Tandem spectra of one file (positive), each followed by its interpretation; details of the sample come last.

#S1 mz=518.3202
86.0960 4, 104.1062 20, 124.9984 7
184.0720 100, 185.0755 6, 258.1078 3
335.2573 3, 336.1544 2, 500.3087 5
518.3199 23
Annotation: Likely formula C26H48NO7P ([M+H]+, ion C26H49NO7P+). Class: Glycerophospholipids. Estimated probability 0.89. It comes off at 6.5 min.
Annotated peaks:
104.1062 = C5H14NO+
124.9984 = C2H6O4P+
184.0720 = C5H15NO4P+
500.3087 = C26H47NO6P+ (loss of H2O)
518.3199 = precursor

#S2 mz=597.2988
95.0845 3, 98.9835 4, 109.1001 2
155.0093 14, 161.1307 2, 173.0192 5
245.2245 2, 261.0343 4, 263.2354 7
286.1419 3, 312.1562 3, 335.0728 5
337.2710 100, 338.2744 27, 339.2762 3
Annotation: A weak lead: LPI 18:2, C27H49O12P, [M+H]+. Estimated probability 0.67. It comes off at 6.6 min.
Annotated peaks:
155.0093 = C3H8O5P+
173.0192 = C3H10O6P+
263.2354 = C18H31O+
335.0728 = C9H20O11P+
337.2710 = C21H37O3+

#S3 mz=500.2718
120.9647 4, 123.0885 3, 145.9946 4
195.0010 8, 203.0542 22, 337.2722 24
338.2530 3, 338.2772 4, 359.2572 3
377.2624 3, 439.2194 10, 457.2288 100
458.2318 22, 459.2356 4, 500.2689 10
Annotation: Likely the lipid LPE 18:2 (C23H44NO7P, [M+Na]+). A better scan would help confirm this. Estimated probability 0.83. It comes off at 6.8 min.
Annotated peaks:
439.2194 = C21H37NaO6P+ (loss of C2H7NO)
457.2288 = C21H39NaO7P+ (loss of C2H5N)
500.2689 = precursor

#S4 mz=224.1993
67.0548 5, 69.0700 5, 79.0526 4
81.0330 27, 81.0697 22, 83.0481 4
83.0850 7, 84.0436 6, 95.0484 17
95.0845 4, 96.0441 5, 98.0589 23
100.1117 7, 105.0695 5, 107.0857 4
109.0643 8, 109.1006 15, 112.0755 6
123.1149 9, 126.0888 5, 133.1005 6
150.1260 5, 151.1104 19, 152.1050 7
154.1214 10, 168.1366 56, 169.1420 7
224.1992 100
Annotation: Likely the lipid FA 10:2 amide of isobutylamine (C14H25NO, [M+H]+). Estimated probability 0.77. It comes off at 6.8 min.
Annotated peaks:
67.0548 = C5H7+
69.0700 = C5H9+
79.0526 = C6H7+
81.0330 = C5H5O+
81.0697 = C6H9+
83.0481 = C5H7O+
83.0850 = C6H11+
84.0436 = C4H6NO+
95.0484 = C6H7O+
95.0845 = C7H11+
96.0441 = C5H6NO+
98.0589 = C5H8NO+
100.1117 = C6H14N+
105.0695 = C8H9+
107.0857 = C8H11+
109.0643 = C7H9O+
109.1006 = C8H13+
112.0755 = C6H10NO+
123.1149 = C9H15+
150.1260 = C10H16N+ (loss of C4H10O)
151.1104 = C10H15O+ (loss of C4H11N)
152.1050 = C9H14NO+ (loss of C5H12)
154.1214 = C9H16NO+ (loss of C5H10)
168.1366 = C10H18NO+ (loss of C4H8)
224.1992 = precursor

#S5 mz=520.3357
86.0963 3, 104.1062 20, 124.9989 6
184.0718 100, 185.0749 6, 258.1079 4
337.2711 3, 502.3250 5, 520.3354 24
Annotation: A weak lead: LPC 18:2, C26H50NO7P, [M+H]+. Estimated probability 0.67. It comes off at 6.8 min.
Annotated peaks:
104.1062 = C5H14NO+
124.9989 = C2H6O4P+
184.0718 = C5H15NO4P+
502.3250 = C26H49NO6P+ (loss of H2O)
520.3354 = precursor

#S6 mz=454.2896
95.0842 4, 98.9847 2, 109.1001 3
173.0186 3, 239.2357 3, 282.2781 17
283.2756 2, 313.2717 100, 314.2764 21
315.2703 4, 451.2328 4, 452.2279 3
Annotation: A weak lead: LPE 16:0, C21H44NO7P, [M+H]+. A better scan would help confirm this. Estimated probability 0.69. It comes off at 7.0 min.
Annotated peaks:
282.2781 = C18H36NO+
313.2717 = C19H37O3+

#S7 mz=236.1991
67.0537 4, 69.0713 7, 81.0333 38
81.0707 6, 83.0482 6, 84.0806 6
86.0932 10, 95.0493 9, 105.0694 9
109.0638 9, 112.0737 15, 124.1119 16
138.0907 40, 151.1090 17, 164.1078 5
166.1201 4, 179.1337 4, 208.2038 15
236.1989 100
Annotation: Likely the lipid FA 10:2 amide of piperidine (C15H25NO, [M+H]+). Estimated probability 0.71. It comes off at 7.1 min.
Annotated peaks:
67.0537 = C5H7+
69.0713 = C5H9+
81.0333 = C5H5O+
81.0707 = C6H9+
83.0482 = C5H7O+
84.0806 = C5H10N+
95.0493 = C6H7O+
105.0694 = C8H9+
109.0638 = C7H9O+
112.0737 = C6H10NO+
124.1119 = C8H14N+
138.0907 = C8H12NO+ (loss of C7H14)
164.1078 = C10H14NO+ (loss of C5H12)
208.2038 = C14H26N+ (loss of CO)
236.1989 = precursor

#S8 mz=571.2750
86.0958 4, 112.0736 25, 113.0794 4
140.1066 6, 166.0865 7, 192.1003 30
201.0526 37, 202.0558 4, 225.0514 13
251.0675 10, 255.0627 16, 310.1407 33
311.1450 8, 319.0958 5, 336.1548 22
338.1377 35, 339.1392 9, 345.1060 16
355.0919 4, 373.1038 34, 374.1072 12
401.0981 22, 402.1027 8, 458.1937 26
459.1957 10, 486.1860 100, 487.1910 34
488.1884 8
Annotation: Likely formula C34H38N2O6 ([M+H]+, ion C34H39N2O6+). Class: Benzodioxoles. A better scan would help confirm this. Estimated probability 0.84. It comes off at 7.2 min.
Candidates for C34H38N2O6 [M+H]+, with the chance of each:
0.23 O=C(C1C=CC(c2ccc3c(c2)OCO3)C(C=Cc2ccc3c(c2)OCO3)C1C(=O)N1CCCCC1)N1CCCCC1
0.10 O=C(C1C=CC(c2ccc3c(c2)OCO3)C(C(=O)N2CCCCC2)C1C=Cc1ccc2c(c1)OCO2)N1CCCCC1
0.04 Pipercyclobutanamide A(rel), O=C(C=CC1C(C=Cc2ccc3c(c2)OCO3)C(C(=O)N2CCCCC2)C1c1ccc2c(c1)OCO2)N1CCCCC1
0.04 O=C(C=CC1C(c2ccc3c(c2)OCO3)C=CC(C(=O)N2CCCCC2)C1c1ccc2c(c1)OCO2)N1CCCCC1
0.59 none of these
Annotated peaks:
112.0736 = C6H10NO+
140.1066 = C8H14NO+
166.0865 = C9H12NO2+
192.1003 = C11H14NO2+
201.0526 = C12H9O3+
225.0514 = C9H9N2O5+
319.0958 = C20H15O4+
338.1377 = C20H20NO4+
345.1060 = C17H17N2O6+
373.1038 = C23H17O5+
401.0981 = C24H17O6+
458.1937 = C28H28NO5+
486.1860 = C29H28NO6+ (loss of C5H11N)

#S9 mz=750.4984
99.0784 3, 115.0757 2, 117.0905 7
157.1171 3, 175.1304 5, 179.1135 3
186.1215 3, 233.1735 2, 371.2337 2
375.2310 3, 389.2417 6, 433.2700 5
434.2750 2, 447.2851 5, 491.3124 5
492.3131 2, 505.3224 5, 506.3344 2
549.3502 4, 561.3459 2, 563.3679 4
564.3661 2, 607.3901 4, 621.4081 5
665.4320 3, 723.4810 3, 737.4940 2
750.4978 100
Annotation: Likely the lipid PC 34:6 (C42H72NO8P, [M+H]+). A better scan would help confirm this. Estimated probability 0.71. It comes off at 9.6 min.
Annotated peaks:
99.0784 = C6H11O+
115.0757 = C6H11O2+
117.0905 = C6H13O2+
175.1304 = C9H19O3+
233.1735 = C12H25O4+
433.2700 = C22H42O6P+
447.2851 = C23H44O6P+
491.3124 = C25H48O7P+
505.3224 = C26H50O7P+
506.3344 = C29H49NO4P+
549.3502 = C28H54O8P+
563.3679 = C29H56O8P+
564.3661 = C28H55NO8P+
665.4320 = C41H62O5P+ (loss of CH11NO3)
750.4978 = precursor

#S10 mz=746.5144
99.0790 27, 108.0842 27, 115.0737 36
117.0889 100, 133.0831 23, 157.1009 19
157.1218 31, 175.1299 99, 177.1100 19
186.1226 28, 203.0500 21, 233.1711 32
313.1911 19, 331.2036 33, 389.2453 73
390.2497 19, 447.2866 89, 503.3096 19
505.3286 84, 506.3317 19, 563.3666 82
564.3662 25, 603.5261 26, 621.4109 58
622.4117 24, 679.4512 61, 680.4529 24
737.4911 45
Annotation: A weak lead: PE O-36:5, C41H74NO7P, [M+Na]+. This ion alone may not settle the call. Estimated probability 0.54. It comes off at 9.9 min.
Annotated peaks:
99.0790 = C6H11O+
115.0737 = C6H11O2+
117.0889 = C6H13O2+
157.1009 = C12H13+
157.1218 = C9H17O2+

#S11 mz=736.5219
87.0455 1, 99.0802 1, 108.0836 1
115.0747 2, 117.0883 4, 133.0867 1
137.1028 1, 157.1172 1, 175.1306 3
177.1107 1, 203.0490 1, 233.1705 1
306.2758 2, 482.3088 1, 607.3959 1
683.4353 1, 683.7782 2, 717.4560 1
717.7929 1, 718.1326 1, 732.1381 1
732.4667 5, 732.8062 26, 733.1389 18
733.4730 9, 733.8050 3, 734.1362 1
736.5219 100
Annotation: Tentative composition C42H75NO7P+. A better scan would help confirm this. It comes off at 9.9 min.

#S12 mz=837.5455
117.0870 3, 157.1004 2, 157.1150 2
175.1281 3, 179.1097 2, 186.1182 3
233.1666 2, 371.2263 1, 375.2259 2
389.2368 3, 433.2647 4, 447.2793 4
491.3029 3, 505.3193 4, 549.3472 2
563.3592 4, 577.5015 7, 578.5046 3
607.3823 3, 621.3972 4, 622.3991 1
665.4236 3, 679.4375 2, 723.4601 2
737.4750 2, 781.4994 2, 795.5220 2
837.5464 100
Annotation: Likely formula C43H81O13P ([M+H]+, ion C43H82O13P+). Class: Glycerophospholipids. A better scan would help confirm this. Estimated probability 0.88. It comes off at 10.2 min.
Annotated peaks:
157.1004 = C12H13+
371.2263 = C16H35O9+
549.3472 = C28H54O8P+
563.3592 = C25H56O11P+
607.3823 = C27H60O12P+
621.3972 = C28H62O12P+
665.4236 = C30H66O13P+
679.4375 = C31H68O13P+
837.5464 = precursor

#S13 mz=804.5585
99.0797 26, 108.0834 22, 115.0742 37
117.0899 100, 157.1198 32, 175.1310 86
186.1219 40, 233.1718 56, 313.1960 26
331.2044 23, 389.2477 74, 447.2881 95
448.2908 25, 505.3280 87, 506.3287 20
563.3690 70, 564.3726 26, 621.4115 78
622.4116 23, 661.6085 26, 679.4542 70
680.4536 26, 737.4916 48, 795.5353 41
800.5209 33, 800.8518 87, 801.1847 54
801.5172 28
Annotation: A weak lead: PC 36:4, C44H80NO8P, [M+Na]+. A better scan would help confirm this. Estimated probability 0.51. It comes off at 10.3 min.
Annotated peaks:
99.0797 = C6H11O+
115.0742 = C6H11O2+
117.0899 = C6H13O2+
175.1310 = C9H19O3+
233.1718 = C12H25O4+
680.4536 = C36H68NNaO7P+

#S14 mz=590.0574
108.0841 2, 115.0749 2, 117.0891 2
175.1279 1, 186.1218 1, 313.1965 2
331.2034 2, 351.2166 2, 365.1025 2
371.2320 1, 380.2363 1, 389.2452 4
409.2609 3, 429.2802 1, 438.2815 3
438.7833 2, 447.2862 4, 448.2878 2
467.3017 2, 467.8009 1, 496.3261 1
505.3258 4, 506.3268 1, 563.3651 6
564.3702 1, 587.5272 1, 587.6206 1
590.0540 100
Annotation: Reads as inorganic or metal-containing ion. A better scan would help confirm this. Estimated probability 0.70. It comes off at 10.7 min.

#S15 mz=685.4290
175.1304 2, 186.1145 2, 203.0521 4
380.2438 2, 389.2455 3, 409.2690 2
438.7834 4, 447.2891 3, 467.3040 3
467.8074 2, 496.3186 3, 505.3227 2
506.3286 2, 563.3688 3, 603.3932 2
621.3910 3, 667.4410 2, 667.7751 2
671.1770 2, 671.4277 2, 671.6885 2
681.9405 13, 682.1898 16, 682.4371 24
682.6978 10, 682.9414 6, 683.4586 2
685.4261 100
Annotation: Tentative composition C42H63NaO4P+. This ion alone may not settle the call. It comes off at 11.8 min.

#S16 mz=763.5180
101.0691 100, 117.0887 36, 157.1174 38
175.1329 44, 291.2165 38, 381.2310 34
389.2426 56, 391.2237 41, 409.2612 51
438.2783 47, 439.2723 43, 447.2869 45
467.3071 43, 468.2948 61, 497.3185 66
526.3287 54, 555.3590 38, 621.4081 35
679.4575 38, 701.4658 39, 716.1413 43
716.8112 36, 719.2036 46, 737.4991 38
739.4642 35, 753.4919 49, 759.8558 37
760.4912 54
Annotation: Tentative composition C42H77NaO8P+. This ion alone may not settle the call. It comes off at 11.8 min.

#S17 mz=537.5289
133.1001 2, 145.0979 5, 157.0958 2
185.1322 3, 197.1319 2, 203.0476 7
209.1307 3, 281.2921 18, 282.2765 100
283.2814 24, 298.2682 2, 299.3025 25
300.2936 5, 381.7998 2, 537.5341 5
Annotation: [M+H]+ of C34H68N2O2; a weak lead is N-[2-(hexadecanoylamino)ethyl]hexadecanamide, CCCCCCCCCCCCCCCC(=O)NCCNC(=O)CCCCCCCCCCCCCCC or something close to it. Class: Fatty Acyls. Estimated probability 0.66. It comes off at 12.0 min.
Candidates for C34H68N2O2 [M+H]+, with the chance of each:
0.66 N-[2-(hexadecanoylamino)ethyl]hexadecanamide, CCCCCCCCCCCCCCCC(=O)NCCNC(=O)CCCCCCCCCCCCCCC
0.34 none of these
Annotated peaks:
145.0979 = C6H13N2O2+
281.2921 = C18H37N2+
282.2765 = C18H36NO+
299.3025 = C18H39N2O+
537.5341 = precursor

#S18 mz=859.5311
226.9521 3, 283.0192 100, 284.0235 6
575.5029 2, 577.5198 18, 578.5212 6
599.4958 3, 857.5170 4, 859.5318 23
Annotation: A weak lead: PI 36:4, C45H79O13P, [M+H]+. A better scan would help confirm this. Estimated probability 0.51. It comes off at 13.1 min.
Annotated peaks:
283.0192 = C8H12O9P+
577.5198 = C37H69O4+
859.5318 = precursor

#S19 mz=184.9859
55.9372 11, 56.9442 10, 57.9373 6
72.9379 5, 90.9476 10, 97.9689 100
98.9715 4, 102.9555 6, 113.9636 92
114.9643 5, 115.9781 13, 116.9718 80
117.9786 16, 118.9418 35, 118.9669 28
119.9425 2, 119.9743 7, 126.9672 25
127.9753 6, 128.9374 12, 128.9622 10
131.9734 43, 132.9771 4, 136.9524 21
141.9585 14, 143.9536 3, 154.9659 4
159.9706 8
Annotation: Reads as inorganic or metal-containing ion. Estimated probability 0.80. It comes off at 13.3 min.

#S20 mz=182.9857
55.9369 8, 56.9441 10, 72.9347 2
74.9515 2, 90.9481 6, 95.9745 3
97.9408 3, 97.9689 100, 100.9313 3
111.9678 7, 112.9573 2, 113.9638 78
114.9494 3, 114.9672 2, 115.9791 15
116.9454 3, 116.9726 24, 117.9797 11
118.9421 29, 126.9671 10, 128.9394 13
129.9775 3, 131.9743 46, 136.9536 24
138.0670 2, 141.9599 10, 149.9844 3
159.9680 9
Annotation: Reads as inorganic or metal-containing ion. Estimated probability 0.80. It comes off at 13.3 min.

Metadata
Source given for the study: food metagenome
Mass spectrometer: maXis
Method: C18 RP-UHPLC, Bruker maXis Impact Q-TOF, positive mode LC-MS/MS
Material: food and beverage
Extract: ethanol
Study: Global Foodomics dataset 3500
Repository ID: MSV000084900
